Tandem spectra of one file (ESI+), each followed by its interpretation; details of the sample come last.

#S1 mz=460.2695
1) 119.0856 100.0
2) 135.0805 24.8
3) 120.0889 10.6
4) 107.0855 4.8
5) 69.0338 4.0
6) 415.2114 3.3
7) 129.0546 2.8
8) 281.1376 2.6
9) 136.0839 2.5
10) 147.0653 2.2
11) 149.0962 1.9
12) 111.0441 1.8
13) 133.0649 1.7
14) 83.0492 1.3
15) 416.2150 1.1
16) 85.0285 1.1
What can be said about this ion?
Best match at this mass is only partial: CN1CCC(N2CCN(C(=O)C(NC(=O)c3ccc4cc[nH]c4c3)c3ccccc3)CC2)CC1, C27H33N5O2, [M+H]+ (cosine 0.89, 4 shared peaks). Fragments with one fitting formula: 119.0856 C9H11+. RT = 4.9 min

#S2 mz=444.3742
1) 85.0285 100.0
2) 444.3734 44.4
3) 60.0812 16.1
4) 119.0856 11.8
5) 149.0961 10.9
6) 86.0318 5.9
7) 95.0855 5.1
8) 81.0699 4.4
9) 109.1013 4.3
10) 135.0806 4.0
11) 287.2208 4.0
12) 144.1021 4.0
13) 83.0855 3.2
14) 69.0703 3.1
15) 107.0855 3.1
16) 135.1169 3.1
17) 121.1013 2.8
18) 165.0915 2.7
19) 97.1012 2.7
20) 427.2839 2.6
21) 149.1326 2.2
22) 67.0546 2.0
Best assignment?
Fragments with one fitting formula: 119.0856 C9H11+, 95.0855 C7H11+, 85.0285 C4H5O2+, 60.0812 C3H10N+. Commonly read as 85.0285 (the acylcarnitine marker), though other structures fit. RT = 4.9 min

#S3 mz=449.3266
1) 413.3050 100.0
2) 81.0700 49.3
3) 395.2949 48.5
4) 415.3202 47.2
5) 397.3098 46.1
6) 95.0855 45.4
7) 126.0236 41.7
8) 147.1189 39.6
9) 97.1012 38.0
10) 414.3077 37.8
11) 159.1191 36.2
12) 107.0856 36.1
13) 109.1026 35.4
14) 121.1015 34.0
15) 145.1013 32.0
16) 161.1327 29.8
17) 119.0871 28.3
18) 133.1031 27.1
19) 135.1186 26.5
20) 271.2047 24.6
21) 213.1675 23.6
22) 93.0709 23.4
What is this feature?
Losses from the precursor: 2 H2O to 413.3050, 3 H2O to 395.2949. Fragments with one fitting formula: 161.1327 C12H17+, 145.1013 C11H13+, 121.1015 C9H13+, 107.0856 C8H11+, 97.1012 C7H13+, 95.0855 C7H11+, 93.0709 C7H9+, 81.0700 C6H9+. RT = 4.9 min

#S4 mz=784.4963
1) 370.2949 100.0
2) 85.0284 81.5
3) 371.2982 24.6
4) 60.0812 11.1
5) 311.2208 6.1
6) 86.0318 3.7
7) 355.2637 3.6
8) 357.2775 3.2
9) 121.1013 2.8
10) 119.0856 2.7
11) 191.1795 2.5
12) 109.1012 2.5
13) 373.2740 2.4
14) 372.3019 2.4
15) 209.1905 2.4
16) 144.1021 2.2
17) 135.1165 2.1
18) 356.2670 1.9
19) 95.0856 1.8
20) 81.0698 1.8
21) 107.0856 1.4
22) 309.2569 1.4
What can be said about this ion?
Fragments with one fitting formula: 85.0284 C4H5O2+, 60.0812 C3H10N+. Commonly read as 85.0284 (the acylcarnitine marker), though other structures fit. RT = 4.9 min

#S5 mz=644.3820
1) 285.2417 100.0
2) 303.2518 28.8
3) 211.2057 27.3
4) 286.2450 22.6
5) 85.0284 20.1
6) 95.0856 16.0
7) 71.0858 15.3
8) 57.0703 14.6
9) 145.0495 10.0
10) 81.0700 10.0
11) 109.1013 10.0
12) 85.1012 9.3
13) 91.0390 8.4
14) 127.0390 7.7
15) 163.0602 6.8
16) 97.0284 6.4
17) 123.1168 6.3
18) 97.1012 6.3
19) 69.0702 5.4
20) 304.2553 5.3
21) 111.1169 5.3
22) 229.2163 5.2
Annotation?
Tentative composition C29H58NO14+. RT = 4.9 min.
Peak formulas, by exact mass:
- 303.2518: C17H35O4+
- 285.2417: C17H33O3+
- 229.2163: C14H29O2+
- 211.2057: C14H27O+
- 163.0602: C6H11O5+
- 145.0495: C6H9O4+
- 127.0390: C6H7O3+
- 123.1168: C9H15+
- 111.1169: C8H15+
- 109.1013: C8H13+
- 97.1012: C7H13+
- 97.0284: C5H5O2+
- 95.0856: C7H11+
- 91.0390: C3H7O3+
- 85.1012: C6H13+
- 85.0284: C4H5O2+
- 81.0700: C6H9+
- 71.0858: C5H11+
- 69.0702: C5H9+
- 57.0703: C4H9+

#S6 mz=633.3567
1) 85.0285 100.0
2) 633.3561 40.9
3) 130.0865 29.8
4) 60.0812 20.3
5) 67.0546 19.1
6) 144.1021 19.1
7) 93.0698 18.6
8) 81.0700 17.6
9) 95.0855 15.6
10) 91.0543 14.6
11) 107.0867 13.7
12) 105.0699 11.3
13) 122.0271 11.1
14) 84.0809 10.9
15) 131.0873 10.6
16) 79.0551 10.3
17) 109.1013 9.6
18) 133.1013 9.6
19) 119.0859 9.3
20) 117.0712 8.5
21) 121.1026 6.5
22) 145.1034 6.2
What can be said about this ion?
Fragments with one fitting formula: 133.1013 C10H13+, 119.0859 C9H11+, 109.1013 C8H13+, 107.0867 C8H11+, 105.0699 C8H9+, 95.0855 C7H11+, 93.0698 C7H9+, 91.0543 C7H7+, 85.0285 C4H5O2+, 84.0809 C5H10N+, 81.0700 C6H9+, 79.0551 C6H7+, 67.0546 C5H7+, 60.0812 C3H10N+. Commonly read as 85.0285 (the acylcarnitine marker), though other structures fit. RT = 4.9 min

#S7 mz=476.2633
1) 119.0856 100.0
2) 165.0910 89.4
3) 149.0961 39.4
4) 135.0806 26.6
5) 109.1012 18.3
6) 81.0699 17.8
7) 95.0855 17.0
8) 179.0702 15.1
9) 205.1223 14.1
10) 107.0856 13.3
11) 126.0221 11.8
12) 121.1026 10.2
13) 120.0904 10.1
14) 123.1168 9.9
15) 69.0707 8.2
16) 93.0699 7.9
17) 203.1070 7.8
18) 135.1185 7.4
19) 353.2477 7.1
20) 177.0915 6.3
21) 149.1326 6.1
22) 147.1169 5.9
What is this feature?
Fragments with one fitting formula: 149.1326 C11H17+, 147.1169 C11H15+, 123.1168 C9H15+, 119.0856 C9H11+, 109.1012 C8H13+, 107.0856 C8H11+, 95.0855 C7H11+, 93.0699 C7H9+, 81.0699 C6H9+, 69.0707 C5H9+. RT = 4.9 min

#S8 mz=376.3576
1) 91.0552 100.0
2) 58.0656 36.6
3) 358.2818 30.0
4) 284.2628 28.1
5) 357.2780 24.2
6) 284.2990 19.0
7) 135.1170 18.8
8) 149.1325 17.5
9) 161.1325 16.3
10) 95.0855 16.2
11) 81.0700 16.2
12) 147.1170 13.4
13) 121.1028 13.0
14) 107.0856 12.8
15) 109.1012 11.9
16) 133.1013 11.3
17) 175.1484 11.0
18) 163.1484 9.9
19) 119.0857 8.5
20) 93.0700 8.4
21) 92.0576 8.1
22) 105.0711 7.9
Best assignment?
Fragments with one fitting formula: 163.1484 C12H19+, 161.1325 C12H17+, 149.1325 C11H17+, 147.1170 C11H15+, 135.1170 C10H15+, 133.1013 C10H13+, 119.0857 C9H11+, 109.1012 C8H13+, 107.0856 C8H11+, 105.0711 C8H9+, 95.0855 C7H11+, 93.0700 C7H9+, 91.0552 C7H7+, 81.0700 C6H9+, 58.0656 C3H8N+. Commonly read as 91.0552 (benzyl or tropylium), though other structures fit. RT = 4.9 min

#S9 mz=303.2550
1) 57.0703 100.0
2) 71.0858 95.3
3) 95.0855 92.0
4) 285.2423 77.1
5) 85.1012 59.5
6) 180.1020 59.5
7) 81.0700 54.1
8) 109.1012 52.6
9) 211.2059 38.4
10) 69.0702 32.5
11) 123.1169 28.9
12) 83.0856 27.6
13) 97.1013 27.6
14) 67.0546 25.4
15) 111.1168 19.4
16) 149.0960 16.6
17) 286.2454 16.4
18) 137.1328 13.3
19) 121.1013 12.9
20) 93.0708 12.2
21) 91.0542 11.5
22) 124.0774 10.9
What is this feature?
Tentative composition C17H35O4+. A better scan would help confirm this. RT = 4.9 min.
Peak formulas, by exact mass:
- 285.2423: C17H33O3+ (loss of H2O)
- 211.2059: C14H27O+ (loss of C3H8O3)
- 149.0960: C10H13O+ (loss of C7H22O3)
- 137.1328: C10H17+ (loss of C7H18O4)
- 123.1169: C9H15+ (loss of C8H20O4)
- 121.1013: C9H13+ (loss of C8H22O4)
- 111.1168: C8H15+ (loss of C9H20O4)
- 109.1012: C8H13+ (loss of C9H22O4)
- 97.1013: C7H13+
- 95.0855: C7H11+
- 93.0708: C7H9+
- 91.0542: C7H7+
- 85.1012: C6H13+
- 83.0856: C6H11+
- 81.0700: C6H9+
- 71.0858: C5H11+
- 69.0702: C5H9+
- 67.0546: C5H7+
- 57.0703: C4H9+

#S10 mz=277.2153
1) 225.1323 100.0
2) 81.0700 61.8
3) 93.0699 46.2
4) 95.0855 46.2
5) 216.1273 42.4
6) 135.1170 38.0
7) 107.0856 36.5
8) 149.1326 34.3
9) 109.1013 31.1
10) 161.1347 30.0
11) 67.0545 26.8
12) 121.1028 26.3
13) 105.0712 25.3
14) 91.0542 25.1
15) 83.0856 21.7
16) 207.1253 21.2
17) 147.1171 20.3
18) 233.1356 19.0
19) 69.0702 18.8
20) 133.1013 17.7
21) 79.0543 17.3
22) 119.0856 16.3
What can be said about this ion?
Fragments with one fitting formula: 149.1326 C11H17+, 147.1171 C11H15+, 135.1170 C10H15+, 133.1013 C10H13+, 119.0856 C9H11+, 109.1013 C8H13+, 107.0856 C8H11+, 105.0712 C8H9+, 95.0855 C7H11+, 93.0699 C7H9+, 91.0542 C7H7+, 83.0856 C6H11+, 81.0700 C6H9+, 79.0543 C6H7+, 69.0702 C5H9+, 67.0545 C5H7+. Commonly read as 91.0542 (benzyl or tropylium), though other structures fit. RT = 4.9 min

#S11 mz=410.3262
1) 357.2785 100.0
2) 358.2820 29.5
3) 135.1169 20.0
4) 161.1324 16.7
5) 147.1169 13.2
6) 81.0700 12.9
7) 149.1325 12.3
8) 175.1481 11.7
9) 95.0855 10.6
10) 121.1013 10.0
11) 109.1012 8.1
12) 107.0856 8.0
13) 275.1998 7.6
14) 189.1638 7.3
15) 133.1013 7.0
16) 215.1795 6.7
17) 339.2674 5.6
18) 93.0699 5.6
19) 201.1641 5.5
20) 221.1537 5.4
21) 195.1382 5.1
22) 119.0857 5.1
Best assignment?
Likely Deoxycholic acid, CC(CCC(=O)O)C1CCC2C3CCC4CC(O)CCC4(C)C3CC(O)C12C or a close isomer (C24H40O4, [M+NH4]+). RT = 4.9 min.
Peak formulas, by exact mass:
- 357.2785: C24H37O2+ (loss of 2 H2O + NH3)
- 339.2674: C24H35O+ (loss of H9NO3)
- 221.1537: C14H21O2+ (loss of C10H23NO2)
- 215.1795: C16H23+ (loss of C8H21NO4)
- 201.1641: C15H21+
- 195.1382: C12H19O2+
- 189.1638: C14H21+
- 175.1481: C13H19+
- 161.1324: C12H17+
- 149.1325: C11H17+
- 147.1169: C11H15+
- 135.1169: C10H15+
- 133.1013: C10H13+
- 121.1013: C9H13+
- 119.0857: C9H11+
- 109.1012: C8H13+
- 107.0856: C8H11+
- 95.0855: C7H11+
- 93.0699: C7H9+
- 81.0700: C6H9+
Candidates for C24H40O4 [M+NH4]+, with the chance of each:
- Deoxycholic acid, CC(CCC(=O)O)C1CCC2C3CCC4CC(O)CCC4(C)C3CC(O)C12C, p=0.41
- Hyodeoxycholic acid, CC(CCC(=O)O)C1CCC2C3CC(O)C4CC(O)CCC4(C)C3CCC12C, p=0.08
- ChenoDeoxyCholic acid, CC(CCC(=O)O)C1CCC2C3C(O)CC4CC(O)CCC4(C)C3CCC12C, p=0.08
- CC(CCC(=O)O)C1CCC2C3CCC4CC(O)CCC4(C)C3C(O)CC12C, p=0.04
- 11beta,12beta-Dihydroxy-5beta-cholan-24-oic Acid, CC(CCC(=O)O)C1CCC2C3CCC4CCCCC4(C)C3C(O)C(O)C12C, p=0.04
- not listed, p=0.35

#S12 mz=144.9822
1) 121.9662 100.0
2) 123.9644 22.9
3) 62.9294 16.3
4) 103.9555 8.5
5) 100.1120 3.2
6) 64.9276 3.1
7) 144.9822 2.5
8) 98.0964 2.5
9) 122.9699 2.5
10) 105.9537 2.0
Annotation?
Reads as inorganic or metal-containing ion. RT = 5.0 min

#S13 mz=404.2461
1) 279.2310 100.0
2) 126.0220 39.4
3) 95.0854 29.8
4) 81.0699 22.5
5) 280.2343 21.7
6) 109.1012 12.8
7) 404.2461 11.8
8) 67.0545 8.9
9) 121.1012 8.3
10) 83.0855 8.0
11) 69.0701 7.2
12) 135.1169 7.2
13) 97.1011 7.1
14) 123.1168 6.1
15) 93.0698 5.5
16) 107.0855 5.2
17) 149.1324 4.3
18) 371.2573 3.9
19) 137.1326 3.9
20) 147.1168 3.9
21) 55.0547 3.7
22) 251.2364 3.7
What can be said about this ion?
Tentative composition C20H38NO5S+. RT = 5.0 min.
Peak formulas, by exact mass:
- 404.2461: precursor
- 279.2310: C18H31O2+ (loss of C2H7NO3S)
- 149.1324: C11H17+
- 135.1169: C10H15+
- 126.0220: C2H8NO3S+
- 123.1168: C9H15+
- 121.1012: C9H13+
- 109.1012: C8H13+
- 107.0855: C8H11+
- 97.1011: C7H13+
- 95.0854: C7H11+
- 93.0698: C7H9+
- 83.0855: C6H11+
- 81.0699: C6H9+
- 69.0701: C5H9+
- 67.0545: C5H7+

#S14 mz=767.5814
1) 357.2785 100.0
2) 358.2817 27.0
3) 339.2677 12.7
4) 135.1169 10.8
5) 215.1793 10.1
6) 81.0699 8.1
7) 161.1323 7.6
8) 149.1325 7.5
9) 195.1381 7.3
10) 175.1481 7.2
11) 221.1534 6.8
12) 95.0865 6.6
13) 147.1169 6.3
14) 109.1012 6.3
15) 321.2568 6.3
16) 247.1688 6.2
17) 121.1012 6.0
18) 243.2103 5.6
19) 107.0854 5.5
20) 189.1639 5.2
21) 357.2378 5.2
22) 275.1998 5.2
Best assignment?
Tentatively CC(CCC(=O)OC1CCC2(C)C(CCC3C2CC(O)C2(C)C(C(C)CCC(=O)O)CCC32)C1)C1CCC2C3CCC4CC(O)CCC4(C)C3CC(O)C12C or a related isomer (C48H78O7, [M+H]+). RT = 5.0 min.
Peak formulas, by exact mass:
- 357.2785: C24H37O2+
- 339.2677: C24H35O+
- 321.2568: C24H33+
- 275.1998: C18H27O2+
- 247.1688: C16H23O2+
- 243.2103: C18H27+
- 221.1534: C14H21O2+
- 215.1793: C16H23+
- 195.1381: C12H19O2+
- 189.1639: C14H21+
- 175.1481: C13H19+
- 161.1323: C12H17+
- 149.1325: C11H17+
- 147.1169: C11H15+
- 135.1169: C10H15+
- 121.1012: C9H13+
- 109.1012: C8H13+
- 107.0854: C8H11+
- 95.0865: C7H11+
- 81.0699: C6H9+

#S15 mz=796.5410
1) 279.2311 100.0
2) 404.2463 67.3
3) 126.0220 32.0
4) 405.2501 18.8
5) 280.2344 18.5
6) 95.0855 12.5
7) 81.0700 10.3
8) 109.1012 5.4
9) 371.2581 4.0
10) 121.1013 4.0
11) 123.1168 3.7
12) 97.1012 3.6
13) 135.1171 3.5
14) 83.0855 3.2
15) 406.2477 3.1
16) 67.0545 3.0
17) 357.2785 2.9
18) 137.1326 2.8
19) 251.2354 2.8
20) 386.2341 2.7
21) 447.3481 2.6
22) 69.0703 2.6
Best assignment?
Fragments with one fitting formula: 109.1012 C8H13+, 95.0855 C7H11+, 81.0700 C6H9+. RT = 5.0 min

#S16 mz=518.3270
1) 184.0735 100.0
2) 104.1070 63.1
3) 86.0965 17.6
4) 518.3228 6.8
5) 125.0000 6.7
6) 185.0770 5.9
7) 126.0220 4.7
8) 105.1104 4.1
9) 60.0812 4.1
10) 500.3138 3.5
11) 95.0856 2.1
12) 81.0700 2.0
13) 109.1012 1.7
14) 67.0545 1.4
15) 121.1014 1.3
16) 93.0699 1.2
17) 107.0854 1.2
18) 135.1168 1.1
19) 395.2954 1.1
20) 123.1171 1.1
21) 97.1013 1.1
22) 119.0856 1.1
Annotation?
Likely formula C26H48NO7P ([M+H]+, ion C26H49NO7P+). RT = 5.0 min.
Peak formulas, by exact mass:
- 518.3228: precursor
- 184.0735: C5H15NO4P+
- 125.0000: C2H6O4P+
- 104.1070: C5H14NO+
- 86.0965: C5H12N+
- 60.0812: C3H10N+

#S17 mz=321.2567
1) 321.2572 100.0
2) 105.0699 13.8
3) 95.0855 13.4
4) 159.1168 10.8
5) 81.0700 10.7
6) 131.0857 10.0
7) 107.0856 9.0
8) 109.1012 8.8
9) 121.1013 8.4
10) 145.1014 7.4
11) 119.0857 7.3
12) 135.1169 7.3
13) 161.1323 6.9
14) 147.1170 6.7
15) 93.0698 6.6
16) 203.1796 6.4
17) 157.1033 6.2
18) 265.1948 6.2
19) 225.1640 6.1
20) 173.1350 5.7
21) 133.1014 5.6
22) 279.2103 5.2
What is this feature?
Tentative composition C24H33+. The call may need more than this one scan. RT = 5.0 min.
Peak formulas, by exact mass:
- 321.2572: precursor
- 279.2103: C21H27+ (loss of C3H6)
- 265.1948: C20H25+ (loss of C4H8)
- 225.1640: C17H21+ (loss of C7H12)
- 203.1796: C15H23+ (loss of C9H10)
- 161.1323: C12H17+ (loss of C12H16)
- 159.1168: C12H15+ (loss of C12H18)
- 147.1170: C11H15+ (loss of C13H18)
- 145.1014: C11H13+ (loss of C13H20)
- 135.1169: C10H15+ (loss of C14H18)
- 133.1014: C10H13+ (loss of C14H20)
- 131.0857: C10H11+ (loss of C14H22)
- 121.1013: C9H13+
- 119.0857: C9H11+
- 109.1012: C8H13+
- 107.0856: C8H11+
- 105.0699: C8H9+
- 95.0855: C7H11+
- 93.0698: C7H9+
- 81.0700: C6H9+

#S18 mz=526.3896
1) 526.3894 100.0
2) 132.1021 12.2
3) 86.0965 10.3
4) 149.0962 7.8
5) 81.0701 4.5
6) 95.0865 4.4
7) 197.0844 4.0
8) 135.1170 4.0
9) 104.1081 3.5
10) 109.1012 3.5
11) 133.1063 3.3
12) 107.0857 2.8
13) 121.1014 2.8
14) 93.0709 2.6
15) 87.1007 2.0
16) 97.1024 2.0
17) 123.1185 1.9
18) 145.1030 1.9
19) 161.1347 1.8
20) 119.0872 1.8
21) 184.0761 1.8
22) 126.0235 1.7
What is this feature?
Fragments with one fitting formula: 135.1170 C10H15+, 121.1014 C9H13+, 109.1012 C8H13+, 107.0857 C8H11+, 104.1081 C5H14NO+, 97.1024 C7H13+, 95.0865 C7H11+, 93.0709 C7H9+, 86.0965 C5H12N+, 81.0701 C6H9+. Commonly read as 104.1081 (choline), though other structures fit. RT = 5.0 min

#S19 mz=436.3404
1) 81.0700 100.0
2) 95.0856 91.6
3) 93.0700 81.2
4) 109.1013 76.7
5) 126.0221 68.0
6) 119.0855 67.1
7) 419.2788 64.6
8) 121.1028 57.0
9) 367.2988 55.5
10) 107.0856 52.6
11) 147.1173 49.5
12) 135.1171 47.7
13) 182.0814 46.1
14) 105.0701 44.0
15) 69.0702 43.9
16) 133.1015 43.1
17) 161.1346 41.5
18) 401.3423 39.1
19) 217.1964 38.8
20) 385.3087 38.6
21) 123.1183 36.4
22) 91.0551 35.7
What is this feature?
Tentative composition C26H46NO4+. RT = 5.0 min.
Peak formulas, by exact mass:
- 217.1964: C16H25+
- 182.0814: C9H12NO3+
- 147.1173: C11H15+
- 135.1171: C10H15+
- 133.1015: C10H13+
- 119.0855: C9H11+
- 109.1013: C8H13+
- 107.0856: C8H11+
- 105.0701: C8H9+
- 95.0856: C7H11+
- 93.0700: C7H9+
- 91.0551: C7H7+
- 81.0700: C6H9+
- 69.0702: C5H9+

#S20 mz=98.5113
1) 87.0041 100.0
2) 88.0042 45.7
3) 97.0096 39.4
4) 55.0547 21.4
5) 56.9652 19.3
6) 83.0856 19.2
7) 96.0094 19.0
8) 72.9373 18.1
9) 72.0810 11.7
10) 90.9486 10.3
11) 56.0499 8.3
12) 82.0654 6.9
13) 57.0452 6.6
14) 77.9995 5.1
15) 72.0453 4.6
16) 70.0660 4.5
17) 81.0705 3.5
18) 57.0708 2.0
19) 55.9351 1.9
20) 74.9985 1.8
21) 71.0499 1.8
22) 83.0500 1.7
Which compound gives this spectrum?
Unassigned. RT = 5.0 min

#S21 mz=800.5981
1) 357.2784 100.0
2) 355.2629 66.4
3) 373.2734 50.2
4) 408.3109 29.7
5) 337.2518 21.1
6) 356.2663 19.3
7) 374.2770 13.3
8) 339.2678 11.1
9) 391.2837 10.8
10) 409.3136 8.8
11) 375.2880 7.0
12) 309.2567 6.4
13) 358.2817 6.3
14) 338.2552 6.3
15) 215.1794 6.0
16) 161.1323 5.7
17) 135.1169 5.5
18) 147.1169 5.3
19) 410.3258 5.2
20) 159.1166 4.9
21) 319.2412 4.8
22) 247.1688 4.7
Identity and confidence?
Tentative composition C48H82NO8+. Another ion of the same compound would help confirm this. RT = 5.0 min.
Peak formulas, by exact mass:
- 410.3258: C24H44NO4+
- 408.3109: C24H42NO4+
- 391.2837: C24H39O4+
- 375.2880: C24H39O3+
- 373.2734: C24H37O3+
- 357.2784: C24H37O2+
- 355.2629: C24H35O2+
- 339.2678: C24H35O+
- 337.2518: C24H33O+
- 319.2412: C24H31+
- 309.2567: C23H33+
- 247.1688: C16H23O2+
- 215.1794: C16H23+
- 161.1323: C12H17+
- 159.1166: C12H15+
- 147.1169: C11H15+
- 135.1169: C10H15+

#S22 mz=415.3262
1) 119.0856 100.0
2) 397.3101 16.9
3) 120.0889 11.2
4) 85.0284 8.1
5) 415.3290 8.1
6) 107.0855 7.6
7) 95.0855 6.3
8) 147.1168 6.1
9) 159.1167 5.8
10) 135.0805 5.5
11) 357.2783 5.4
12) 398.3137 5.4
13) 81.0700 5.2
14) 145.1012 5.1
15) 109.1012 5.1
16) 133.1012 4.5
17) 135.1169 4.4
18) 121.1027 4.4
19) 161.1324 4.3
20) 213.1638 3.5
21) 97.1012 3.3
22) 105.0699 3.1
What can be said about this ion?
Fragments with one fitting formula: 159.1167 C12H15+, 147.1168 C11H15+, 145.1012 C11H13+, 119.0856 C9H11+, 109.1012 C8H13+, 107.0855 C8H11+, 95.0855 C7H11+, 85.0284 C4H5O2+, 81.0700 C6H9+. RT = 5.0 min

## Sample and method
Organism or sample type: Mus musculus
Mass spectrometer: Q-Exactive
Preparation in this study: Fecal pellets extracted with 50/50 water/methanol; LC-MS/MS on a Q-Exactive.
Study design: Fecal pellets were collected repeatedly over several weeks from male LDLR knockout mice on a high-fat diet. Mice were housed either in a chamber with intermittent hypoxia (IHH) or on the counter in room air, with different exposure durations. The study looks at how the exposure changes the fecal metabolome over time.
Sample metadata: setting: On counter; cage: 12; material: feces; dose: 4 weeks; latitude and longitude as deposited: 32.84 N, 117.26 W; treatment: room air control; genotype: LDLR knockout; medium: high-fat diet; time: collection 7; extract: 50/50 water/methanol
Title: Mouse Fecal Metabolites
